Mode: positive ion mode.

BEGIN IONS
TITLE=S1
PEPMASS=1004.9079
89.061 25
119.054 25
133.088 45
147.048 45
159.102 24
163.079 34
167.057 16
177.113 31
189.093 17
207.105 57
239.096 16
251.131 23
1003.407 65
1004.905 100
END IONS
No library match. No confident formula. By mass alone: 159.102 C8H15O3+, 89.061 C4H9O2+. Often a marker: 89.061 (polyethylene glycol unit); isomers are possible. Elutes at 551 s.

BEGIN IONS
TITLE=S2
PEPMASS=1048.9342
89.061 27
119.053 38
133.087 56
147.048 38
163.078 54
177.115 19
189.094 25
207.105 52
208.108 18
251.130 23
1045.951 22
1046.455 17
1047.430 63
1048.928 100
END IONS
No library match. No confident formula. By mass alone: 133.087 C6H13O3+, 89.061 C4H9O2+. Often a marker: 133.087 (polyethylene glycol unit), 89.061 (polyethylene glycol unit); isomers are possible. Elutes at 539 s.

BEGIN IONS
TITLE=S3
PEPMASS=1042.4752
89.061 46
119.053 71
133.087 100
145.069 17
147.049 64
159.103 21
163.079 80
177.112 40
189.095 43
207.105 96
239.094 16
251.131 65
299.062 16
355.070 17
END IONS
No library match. No confident formula. By mass alone: 133.087 C6H13O3+, 89.061 C4H9O2+. Often a marker: 133.087 (polyethylene glycol unit), 89.061 (polyethylene glycol unit); isomers are possible. Elutes at 531 s.

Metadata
Organism: Homo sapiens
Mass spectrometer: maXis
Side: Left
Method: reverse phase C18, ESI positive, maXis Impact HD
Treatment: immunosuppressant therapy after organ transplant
Extract: methanol 100%
Clinical group: transplant recipients, chronic illness
Material: face skin swab
Time: clinic visit
Project: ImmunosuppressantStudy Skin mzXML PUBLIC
